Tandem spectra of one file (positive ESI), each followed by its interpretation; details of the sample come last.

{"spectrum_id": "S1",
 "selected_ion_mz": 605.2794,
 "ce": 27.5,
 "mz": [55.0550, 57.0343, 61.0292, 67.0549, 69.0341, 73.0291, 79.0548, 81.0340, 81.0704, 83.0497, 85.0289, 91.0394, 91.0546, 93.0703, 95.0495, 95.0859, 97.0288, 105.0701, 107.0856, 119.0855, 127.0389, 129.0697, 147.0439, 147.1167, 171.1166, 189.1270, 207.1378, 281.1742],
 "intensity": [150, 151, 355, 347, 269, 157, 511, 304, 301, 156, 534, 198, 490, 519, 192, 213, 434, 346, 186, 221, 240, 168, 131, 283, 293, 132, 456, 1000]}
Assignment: Ion C28H45O14+, likely [M+H]+ of C28H44O14; structure open.
Peak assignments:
  55.0550 C4H7+
  57.0343 C3H5O+
  61.0292 C2H5O2+
  67.0549 C5H7+
  69.0341 C4H5O+
  73.0291 C3H5O2+
  79.0548 C6H7+
  81.0340 C5H5O+
  81.0704 C6H9+
  83.0497 C5H7O+
  85.0289 C4H5O2+
  91.0394 C3H7O3+
  91.0546 C7H7+
  93.0703 C7H9+
  95.0495 C6H7O+
  95.0859 C7H11+
  97.0288 C5H5O2+
  105.0701 C8H9+
  107.0856 C8H11+
  119.0855 C9H11+
  127.0389 C6H7O3+
  129.0697 C10H9+
  147.0439 C9H7O2+
  147.1167 C11H15+
  171.1166 C13H15+
  189.1270 C13H17O+
  207.1378 C13H19O2+
  281.1742 C16H25O4+

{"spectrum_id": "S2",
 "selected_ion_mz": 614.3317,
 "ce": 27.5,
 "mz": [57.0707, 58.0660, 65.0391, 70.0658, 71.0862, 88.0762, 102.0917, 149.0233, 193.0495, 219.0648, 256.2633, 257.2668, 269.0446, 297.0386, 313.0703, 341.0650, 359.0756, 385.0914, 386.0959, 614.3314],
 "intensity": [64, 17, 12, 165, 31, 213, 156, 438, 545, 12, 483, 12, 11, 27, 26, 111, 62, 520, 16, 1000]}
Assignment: Tentative formulas, best first: C34H48NO9+, score 0.90. Assuming C34H48NO9+: peaks explained: 385.0914 C20H17O8+, 359.0756 C18H15O8+, 341.0650 C18H13O7+, 313.0703 C17H13O6+, 297.0386 C16H9O6+, 256.2633 C16H34NO+, 193.0495 C10H9O4+, 149.0233 C8H5O3+, 102.0917 C5H12NO+, 88.0762 C4H10NO+, 71.0862 C5H11+, 70.0658 C4H8N+, 57.0707 C4H9+.

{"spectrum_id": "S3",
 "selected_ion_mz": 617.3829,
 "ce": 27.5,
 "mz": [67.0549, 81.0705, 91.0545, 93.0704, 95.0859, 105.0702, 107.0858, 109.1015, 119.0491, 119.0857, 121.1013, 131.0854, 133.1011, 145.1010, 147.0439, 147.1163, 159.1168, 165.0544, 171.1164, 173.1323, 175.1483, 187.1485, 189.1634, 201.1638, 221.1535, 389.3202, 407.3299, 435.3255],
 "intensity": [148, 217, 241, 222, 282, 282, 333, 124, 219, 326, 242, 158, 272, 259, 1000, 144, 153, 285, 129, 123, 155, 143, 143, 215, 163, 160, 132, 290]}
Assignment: Ion C39H53O6+, likely [M+H]+ of C39H52O6; structure open.
Peak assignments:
  67.0549 C5H7+
  81.0705 C6H9+
  91.0545 C7H7+
  93.0704 C7H9+
  95.0859 C7H11+
  105.0702 C8H9+
  107.0858 C8H11+
  109.1015 C8H13+
  119.0491 C8H7O+
  119.0857 C9H11+
  121.1013 C9H13+
  131.0854 C10H11+
  133.1011 C10H13+
  145.1010 C11H13+
  147.0439 C9H7O2+
  147.1163 C11H15+
  159.1168 C12H15+
  165.0544 C9H9O3+
  171.1164 C13H15+
  173.1323 C13H17+
  175.1483 C13H19+
  187.1485 C14H19+
  189.1634 C14H21+
  201.1638 C15H21+
  221.1535 C14H21O2+
  389.3202 C29H41+
  407.3299 C29H43O+
  435.3255 C30H43O2+

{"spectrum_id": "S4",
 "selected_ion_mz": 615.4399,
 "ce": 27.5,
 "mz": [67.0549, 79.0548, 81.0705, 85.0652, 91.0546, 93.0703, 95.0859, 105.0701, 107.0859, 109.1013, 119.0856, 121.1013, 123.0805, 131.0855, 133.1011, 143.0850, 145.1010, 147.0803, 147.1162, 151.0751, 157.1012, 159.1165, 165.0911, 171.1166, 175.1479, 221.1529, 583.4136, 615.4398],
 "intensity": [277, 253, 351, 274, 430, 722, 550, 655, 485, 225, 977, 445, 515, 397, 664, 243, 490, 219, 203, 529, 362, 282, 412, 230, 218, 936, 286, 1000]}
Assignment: Best ion formula, uncertain: C41H59O4+.
Peak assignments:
  67.0549 C5H7+
  79.0548 C6H7+
  81.0705 C6H9+
  85.0652 C5H9O+
  91.0546 C7H7+
  93.0703 C7H9+
  95.0859 C7H11+
  105.0701 C8H9+
  107.0859 C8H11+
  109.1013 C8H13+
  119.0856 C9H11+
  121.1013 C9H13+
  123.0805 C8H11O+
  131.0855 C10H11+
  133.1011 C10H13+
  143.0850 C11H11+
  145.1010 C11H13+
  147.0803 C10H11O+
  147.1162 C11H15+
  151.0751 C9H11O2+
  157.1012 C12H13+
  159.1165 C12H15+
  165.0911 C10H13O2+
  171.1166 C13H15+
  175.1479 C13H19+
  221.1529 C14H21O2+
  583.4136 C40H55O3+
  615.4398 C41H59O4+ precursor

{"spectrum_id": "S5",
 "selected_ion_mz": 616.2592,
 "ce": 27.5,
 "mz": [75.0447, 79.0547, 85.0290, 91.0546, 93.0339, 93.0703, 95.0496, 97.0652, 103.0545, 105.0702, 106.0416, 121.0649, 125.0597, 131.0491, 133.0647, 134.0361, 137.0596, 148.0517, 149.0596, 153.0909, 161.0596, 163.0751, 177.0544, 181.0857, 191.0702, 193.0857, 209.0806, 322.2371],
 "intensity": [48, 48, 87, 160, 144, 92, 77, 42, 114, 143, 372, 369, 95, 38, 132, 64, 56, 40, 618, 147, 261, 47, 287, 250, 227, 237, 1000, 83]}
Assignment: [M+NH4]+ of C28H38O14; a weak lead is COc1cc(C=CCO)cc(OC)c1OC(CO)C(O)c1cc(OC)c(OC2OC(CO)C(O)C(O)C2O)c(OC)c1 or something close to it.
Peak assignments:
  75.0447 C3H7O2+
  79.0547 C6H7+
  85.0290 C4H5O2+
  91.0546 C7H7+
  93.0339 C6H5O+
  93.0703 C7H9+
  95.0496 C6H7O+
  97.0652 C6H9O+
  103.0545 C8H7+
  105.0702 C8H9+
  106.0416 C7H6O+•
  121.0649 C8H9O+
  125.0597 C7H9O2+
  133.0647 C9H9O+
  137.0596 C8H9O2+
  149.0596 C9H9O2+
  153.0909 C9H13O2+
  161.0596 C10H9O2+
  163.0751 C10H11O2+
  177.0544 C10H9O3+
  181.0857 C10H13O3+
  191.0702 C11H11O3+
  193.0857 C11H13O3+
  209.0806 C11H13O4+
  322.2371 C19H32NO3+

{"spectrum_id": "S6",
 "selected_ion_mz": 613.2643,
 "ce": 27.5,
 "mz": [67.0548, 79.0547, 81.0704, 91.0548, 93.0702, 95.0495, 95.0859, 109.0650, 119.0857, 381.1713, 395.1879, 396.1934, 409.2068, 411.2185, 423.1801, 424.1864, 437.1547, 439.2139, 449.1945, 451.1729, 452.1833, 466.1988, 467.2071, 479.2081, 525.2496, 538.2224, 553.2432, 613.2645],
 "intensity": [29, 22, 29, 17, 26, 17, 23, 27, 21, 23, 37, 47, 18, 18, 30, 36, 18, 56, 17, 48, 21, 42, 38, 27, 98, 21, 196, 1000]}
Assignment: Precursor loses C2H4O2 to 553.2432, C6H10O4 to 467.2071. Fragments with one fitting formula: 119.0857 C9H11+, 109.0650 C7H9O+, 95.0859 C7H11+, 95.0495 C6H7O+, 93.0702 C7H9+, 91.0548 C7H7+, 81.0704 C6H9+, 79.0547 C6H7+, 67.0548 C5H7+.

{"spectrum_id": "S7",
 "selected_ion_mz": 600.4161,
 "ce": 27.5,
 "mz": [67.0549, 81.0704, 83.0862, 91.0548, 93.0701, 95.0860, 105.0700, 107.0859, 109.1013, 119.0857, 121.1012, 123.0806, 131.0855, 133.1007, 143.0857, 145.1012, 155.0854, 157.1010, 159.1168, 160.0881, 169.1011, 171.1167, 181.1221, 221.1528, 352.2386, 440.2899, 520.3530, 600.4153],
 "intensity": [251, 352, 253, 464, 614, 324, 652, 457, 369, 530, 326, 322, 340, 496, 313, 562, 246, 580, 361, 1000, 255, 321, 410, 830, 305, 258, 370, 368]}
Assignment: Fragments with one fitting formula: 171.1167 C13H15+, 169.1011 C13H13+, 159.1168 C12H15+, 157.1010 C12H13+, 155.0854 C12H11+, 145.1012 C11H13+, 143.0857 C11H11+, 133.1007 C10H13+, 131.0855 C10H11+, 123.0806 C8H11O+, 121.1012 C9H13+, 119.0857 C9H11+, 109.1013 C8H13+, 107.0859 C8H11+, 105.0700 C8H9+, 95.0860 C7H11+, 93.0701 C7H9+, 91.0548 C7H7+, 81.0704 C6H9+.

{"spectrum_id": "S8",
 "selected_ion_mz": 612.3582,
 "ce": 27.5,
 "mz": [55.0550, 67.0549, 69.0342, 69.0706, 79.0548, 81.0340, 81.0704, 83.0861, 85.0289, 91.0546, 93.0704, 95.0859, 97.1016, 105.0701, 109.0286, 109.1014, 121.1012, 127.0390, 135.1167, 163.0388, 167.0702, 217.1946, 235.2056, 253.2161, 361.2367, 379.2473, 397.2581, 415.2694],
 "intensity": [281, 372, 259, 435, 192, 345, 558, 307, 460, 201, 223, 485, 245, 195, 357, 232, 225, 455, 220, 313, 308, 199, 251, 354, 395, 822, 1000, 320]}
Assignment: Best ion formula, uncertain: C28H54NO13+.
Peak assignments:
  55.0550 C4H7+
  67.0549 C5H7+
  69.0342 C4H5O+
  69.0706 C5H9+
  79.0548 C6H7+
  81.0340 C5H5O+
  81.0704 C6H9+
  83.0861 C6H11+
  85.0289 C4H5O2+
  91.0546 C7H7+
  93.0704 C7H9+
  95.0859 C7H11+
  97.1016 C7H13+
  105.0701 C8H9+
  109.0286 C6H5O2+
  109.1014 C8H13+
  121.1012 C9H13+
  127.0390 C6H7O3+
  135.1167 C10H15+
  163.0388 C9H7O3+
  167.0702 C9H11O3+
  217.1946 C16H25+
  235.2056 C16H27O+
  253.2161 C16H29O2+
  415.2694 C22H39O7+

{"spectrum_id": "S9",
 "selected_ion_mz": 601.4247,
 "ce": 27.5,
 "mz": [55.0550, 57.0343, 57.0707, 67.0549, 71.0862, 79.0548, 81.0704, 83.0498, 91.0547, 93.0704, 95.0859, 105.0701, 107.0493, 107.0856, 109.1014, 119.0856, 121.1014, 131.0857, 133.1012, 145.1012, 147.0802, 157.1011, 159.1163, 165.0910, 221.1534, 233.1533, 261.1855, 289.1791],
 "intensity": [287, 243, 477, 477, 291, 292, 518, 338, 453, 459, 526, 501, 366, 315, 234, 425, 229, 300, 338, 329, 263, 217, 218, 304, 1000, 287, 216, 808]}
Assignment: Tentative formulas, best first: C40H57O4+, score 0.86. If right, neutral C40H56O4, [M+H]+. Assuming C40H57O4+: peaks explained: 289.1791 C18H25O3+, 261.1855 C17H25O2+, 233.1533 C15H21O2+, 221.1534 C14H21O2+, 165.0910 C10H13O2+, 159.1163 C12H15+, 157.1011 C12H13+, 147.0802 C10H11O+, 145.1012 C11H13+, 133.1012 C10H13+, 131.0857 C10H11+, 121.1014 C9H13+, 119.0856 C9H11+, 109.1014 C8H13+, 107.0856 C8H11+, 107.0493 C7H7O+, 105.0701 C8H9+, 95.0859 C7H11+, 93.0704 C7H9+, 91.0547 C7H7+, 83.0498 C5H7O+, 81.0704 C6H9+, 79.0548 C6H7+, 71.0862 C5H11+, 67.0549 C5H7+, 57.0707 C4H9+, 57.0343 C3H5O+, 55.0550 C4H7+.

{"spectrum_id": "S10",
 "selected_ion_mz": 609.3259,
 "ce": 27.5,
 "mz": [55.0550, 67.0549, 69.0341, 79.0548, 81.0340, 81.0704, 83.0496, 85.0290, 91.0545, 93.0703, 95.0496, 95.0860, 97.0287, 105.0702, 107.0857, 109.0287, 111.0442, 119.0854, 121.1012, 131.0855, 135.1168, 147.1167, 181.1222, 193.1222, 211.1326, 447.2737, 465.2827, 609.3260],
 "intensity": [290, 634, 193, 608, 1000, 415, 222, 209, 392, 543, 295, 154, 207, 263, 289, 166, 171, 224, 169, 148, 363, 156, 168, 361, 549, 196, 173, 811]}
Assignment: Best ion formula, uncertain: C32H49O11+.
Peak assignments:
  55.0550 C4H7+
  67.0549 C5H7+
  69.0341 C4H5O+
  79.0548 C6H7+
  81.0340 C5H5O+
  81.0704 C6H9+
  83.0496 C5H7O+
  85.0290 C4H5O2+
  91.0545 C7H7+
  93.0703 C7H9+
  95.0496 C6H7O+
  95.0860 C7H11+
  97.0287 C5H5O2+
  105.0702 C8H9+
  107.0857 C8H11+
  109.0287 C6H5O2+
  111.0442 C6H7O2+
  119.0854 C9H11+
  121.1012 C9H13+
  131.0855 C10H11+
  135.1168 C10H15+
  147.1167 C11H15+
  181.1222 C11H17O2+
  193.1222 C12H17O2+
  211.1326 C12H19O3+
  447.2737 C26H39O6+
  609.3260 C32H49O11+ precursor

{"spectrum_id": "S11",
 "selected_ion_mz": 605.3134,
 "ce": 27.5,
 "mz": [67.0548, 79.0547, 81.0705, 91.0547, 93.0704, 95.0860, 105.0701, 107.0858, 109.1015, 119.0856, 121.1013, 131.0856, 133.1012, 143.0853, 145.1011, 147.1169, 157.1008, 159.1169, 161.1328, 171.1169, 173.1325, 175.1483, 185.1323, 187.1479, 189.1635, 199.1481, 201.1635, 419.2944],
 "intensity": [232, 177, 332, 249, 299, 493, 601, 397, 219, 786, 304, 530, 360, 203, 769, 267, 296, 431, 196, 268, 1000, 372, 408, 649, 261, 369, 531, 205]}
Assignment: Best ion formula, uncertain: C25H45N6O11+. The call may need more than this one scan.
Peak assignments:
  67.0548 C5H7+
  79.0547 C6H7+
  81.0705 C6H9+
  91.0547 C7H7+
  93.0704 C7H9+
  95.0860 C7H11+
  105.0701 C8H9+
  107.0858 C8H11+
  109.1015 C8H13+
  119.0856 C9H11+
  121.1013 C9H13+
  131.0856 C10H11+
  133.1012 C10H13+
  143.0853 C11H11+
  145.1011 C11H13+
  147.1169 C11H15+
  157.1008 C12H13+
  159.1169 C12H15+
  161.1328 C12H17+
  171.1169 C13H15+
  173.1325 C13H17+
  175.1483 C13H19+
  185.1323 C14H17+
  187.1479 C14H19+
  189.1635 C14H21+
  199.1481 C15H19+
  201.1635 C15H21+

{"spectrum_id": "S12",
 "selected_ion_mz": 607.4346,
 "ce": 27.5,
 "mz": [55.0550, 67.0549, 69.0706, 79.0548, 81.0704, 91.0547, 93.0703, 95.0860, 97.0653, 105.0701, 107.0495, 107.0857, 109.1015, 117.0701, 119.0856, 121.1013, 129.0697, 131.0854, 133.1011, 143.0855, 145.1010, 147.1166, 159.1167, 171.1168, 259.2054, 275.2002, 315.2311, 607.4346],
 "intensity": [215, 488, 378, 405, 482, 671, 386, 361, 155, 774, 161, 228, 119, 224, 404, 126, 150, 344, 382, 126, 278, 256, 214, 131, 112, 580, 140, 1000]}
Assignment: Tentative formulas, best first: C39H59O5+, score 0.67. If right, neutral C39H58O5, [M+H]+. Assuming C39H59O5+: peaks explained: 315.2311 C21H31O2+, 275.2002 C18H27O2+, 259.2054 C18H27O+, 171.1168 C13H15+, 159.1167 C12H15+, 147.1166 C11H15+, 145.1010 C11H13+, 143.0855 C11H11+, 133.1011 C10H13+, 131.0854 C10H11+, 129.0697 C10H9+, 121.1013 C9H13+, 119.0856 C9H11+, 117.0701 C9H9+, 109.1015 C8H13+, 107.0857 C8H11+, 107.0495 C7H7O+, 105.0701 C8H9+, 97.0653 C6H9O+, 95.0860 C7H11+, 93.0703 C7H9+, 91.0547 C7H7+, 81.0704 C6H9+, 79.0548 C6H7+, 69.0706 C5H9+, 67.0549 C5H7+, 55.0550 C4H7+.

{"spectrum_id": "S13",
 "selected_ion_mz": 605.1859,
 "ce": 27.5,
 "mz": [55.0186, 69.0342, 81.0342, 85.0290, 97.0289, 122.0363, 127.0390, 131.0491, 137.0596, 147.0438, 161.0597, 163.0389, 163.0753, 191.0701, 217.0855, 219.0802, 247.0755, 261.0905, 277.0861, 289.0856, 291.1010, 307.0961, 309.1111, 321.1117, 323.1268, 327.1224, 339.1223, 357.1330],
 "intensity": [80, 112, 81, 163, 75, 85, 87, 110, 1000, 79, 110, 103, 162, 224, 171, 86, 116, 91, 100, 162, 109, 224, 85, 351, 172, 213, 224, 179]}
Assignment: Ion C29H33O14+, likely [M+H]+ of C29H32O14; structure open.
Peak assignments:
  55.0186 C3H3O+
  69.0342 C4H5O+
  81.0342 C5H5O+
  85.0290 C4H5O2+
  97.0289 C5H5O2+
  127.0390 C6H7O3+
  131.0491 C9H7O+
  137.0596 C8H9O2+
  147.0438 C9H7O2+
  161.0597 C10H9O2+
  163.0389 C9H7O3+
  163.0753 C10H11O2+
  191.0701 C11H11O3+
  217.0855 C13H13O3+
  219.0802 C16H11O+
  247.0755 C17H11O2+
  261.0905 C18H13O2+
  277.0861 C18H13O3+
  289.0856 C19H13O3+
  291.1010 C19H15O3+
  307.0961 C19H15O4+
  321.1117 C20H17O4+
  327.1224 C19H19O5+
  339.1223 C20H19O5+
  357.1330 C20H21O6+

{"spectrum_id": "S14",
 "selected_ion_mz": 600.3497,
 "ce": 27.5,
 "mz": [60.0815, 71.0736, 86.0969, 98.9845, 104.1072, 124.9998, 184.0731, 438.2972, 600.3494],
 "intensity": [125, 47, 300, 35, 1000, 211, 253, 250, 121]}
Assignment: Precursor loses C6H10O5 to 438.2972. Tentative formulas, best first: C27H55NO11P+, score 0.59; C32H51NNaO8+, score 0.36. Assuming C27H55NO11P+: main product ions: 438.2972 C21H45NO6P+, 184.0731 C5H15NO4P+, 124.9998 C2H6O4P+, 104.1072 C5H14NO+, 86.0969 C5H12N+, 60.0815 C3H10N+.

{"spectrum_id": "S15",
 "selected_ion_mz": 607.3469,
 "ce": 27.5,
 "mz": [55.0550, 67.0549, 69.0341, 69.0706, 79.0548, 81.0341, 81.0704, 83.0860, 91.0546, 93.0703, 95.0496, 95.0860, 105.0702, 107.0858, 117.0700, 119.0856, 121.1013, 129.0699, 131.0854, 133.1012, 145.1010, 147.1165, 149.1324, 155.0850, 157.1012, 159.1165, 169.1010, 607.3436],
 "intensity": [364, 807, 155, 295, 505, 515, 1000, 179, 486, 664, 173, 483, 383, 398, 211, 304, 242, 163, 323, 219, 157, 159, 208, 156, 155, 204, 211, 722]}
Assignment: Fragments with one fitting formula: 169.1010 C13H13+, 159.1165 C12H15+, 157.1012 C12H13+, 149.1324 C11H17+, 147.1165 C11H15+, 145.1010 C11H13+, 133.1012 C10H13+, 131.0854 C10H11+, 129.0699 C10H9+, 121.1013 C9H13+, 119.0856 C9H11+, 117.0700 C9H9+, 107.0858 C8H11+, 105.0702 C8H9+, 95.0860 C7H11+, 95.0496 C6H7O+, 93.0703 C7H9+, 91.0546 C7H7+, 83.0860 C6H11+, 81.0704 C6H9+, 81.0341 C5H5O+.

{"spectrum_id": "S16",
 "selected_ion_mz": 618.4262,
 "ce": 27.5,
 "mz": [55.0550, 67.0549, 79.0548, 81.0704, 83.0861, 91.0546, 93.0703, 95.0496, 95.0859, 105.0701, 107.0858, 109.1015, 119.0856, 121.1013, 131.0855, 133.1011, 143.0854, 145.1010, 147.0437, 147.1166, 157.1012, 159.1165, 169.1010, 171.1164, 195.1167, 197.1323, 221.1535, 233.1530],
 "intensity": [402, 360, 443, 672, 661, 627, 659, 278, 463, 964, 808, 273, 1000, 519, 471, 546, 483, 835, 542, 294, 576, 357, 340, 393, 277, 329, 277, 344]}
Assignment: Fragments with one fitting formula: 171.1164 C13H15+, 169.1010 C13H13+, 159.1165 C12H15+, 157.1012 C12H13+, 147.1166 C11H15+, 145.1010 C11H13+, 143.0854 C11H11+, 133.1011 C10H13+, 131.0855 C10H11+, 121.1013 C9H13+, 119.0856 C9H11+, 109.1015 C8H13+, 107.0858 C8H11+, 105.0701 C8H9+, 95.0859 C7H11+, 95.0496 C6H7O+, 93.0703 C7H9+, 91.0546 C7H7+, 83.0861 C6H11+, 81.0704 C6H9+, 79.0548 C6H7+. Tentative formulas, best first: C38H56N3O4+, score 0.31.

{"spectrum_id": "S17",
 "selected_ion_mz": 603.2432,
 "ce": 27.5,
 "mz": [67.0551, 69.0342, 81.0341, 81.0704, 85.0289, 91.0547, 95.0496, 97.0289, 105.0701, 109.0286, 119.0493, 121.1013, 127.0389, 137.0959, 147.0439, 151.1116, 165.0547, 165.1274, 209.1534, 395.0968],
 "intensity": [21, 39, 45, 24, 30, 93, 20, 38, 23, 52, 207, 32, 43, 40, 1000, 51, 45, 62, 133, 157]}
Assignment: Ion C31H39O12+, likely [M+H]+ of C31H38O12; structure open.
Peak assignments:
  81.0341 C5H5O+
  91.0547 C7H7+
  109.0286 C6H5O2+
  119.0493 C8H7O+
  127.0389 C6H7O3+
  137.0959 C9H13O+
  147.0439 C9H7O2+
  151.1116 C10H15O+
  165.0547 C9H9O3+
  165.1274 C11H17O+
  209.1534 C13H21O2+
  395.0968 C18H19O10+

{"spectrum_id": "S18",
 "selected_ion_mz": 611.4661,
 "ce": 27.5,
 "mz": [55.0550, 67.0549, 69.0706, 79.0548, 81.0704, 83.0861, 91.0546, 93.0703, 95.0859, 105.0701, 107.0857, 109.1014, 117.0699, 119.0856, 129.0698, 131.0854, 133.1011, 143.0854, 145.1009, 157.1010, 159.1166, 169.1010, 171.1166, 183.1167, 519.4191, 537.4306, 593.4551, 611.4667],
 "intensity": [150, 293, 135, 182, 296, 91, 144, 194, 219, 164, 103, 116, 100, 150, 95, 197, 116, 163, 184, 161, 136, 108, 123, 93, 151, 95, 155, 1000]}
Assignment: Fragments with one fitting formula: 171.1166 C13H15+, 169.1010 C13H13+, 159.1166 C12H15+, 157.1010 C12H13+, 145.1009 C11H13+, 143.0854 C11H11+, 133.1011 C10H13+, 131.0854 C10H11+, 129.0698 C10H9+, 119.0856 C9H11+, 117.0699 C9H9+, 109.1014 C8H13+, 107.0857 C8H11+, 105.0701 C8H9+, 95.0859 C7H11+, 93.0703 C7H9+, 91.0546 C7H7+, 83.0861 C6H11+, 81.0704 C6H9+.

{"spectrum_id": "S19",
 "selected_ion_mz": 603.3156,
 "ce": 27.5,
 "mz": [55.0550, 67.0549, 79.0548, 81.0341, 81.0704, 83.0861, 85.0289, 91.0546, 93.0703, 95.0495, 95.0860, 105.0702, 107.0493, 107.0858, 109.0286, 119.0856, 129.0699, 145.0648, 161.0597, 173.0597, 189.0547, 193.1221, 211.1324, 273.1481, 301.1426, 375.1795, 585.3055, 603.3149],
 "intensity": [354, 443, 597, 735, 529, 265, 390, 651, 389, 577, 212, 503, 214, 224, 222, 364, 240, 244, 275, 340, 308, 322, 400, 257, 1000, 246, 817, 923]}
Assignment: Best ion formula, uncertain: C33H47O10+.
Peak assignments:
  55.0550 C4H7+
  67.0549 C5H7+
  79.0548 C6H7+
  81.0341 C5H5O+
  81.0704 C6H9+
  83.0861 C6H11+
  85.0289 C4H5O2+
  91.0546 C7H7+
  93.0703 C7H9+
  95.0495 C6H7O+
  95.0860 C7H11+
  105.0702 C8H9+
  107.0493 C7H7O+
  107.0858 C8H11+
  109.0286 C6H5O2+
  119.0856 C9H11+
  129.0699 C10H9+
  145.0648 C10H9O+
  161.0597 C10H9O2+
  173.0597 C11H9O2+
  189.0547 C11H9O3+
  193.1221 C12H17O2+
  211.1324 C12H19O3+
  273.1481 C17H21O3+
  375.1795 C21H27O6+
  585.3055 C33H45O9+
  603.3149 C33H47O10+ precursor

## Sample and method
Species named by the depositors: Catalpa ovata
MS platform: Q Exactive
Title: Reference metabolome of Catalpa ovata, several tissues, redundant spectra removed
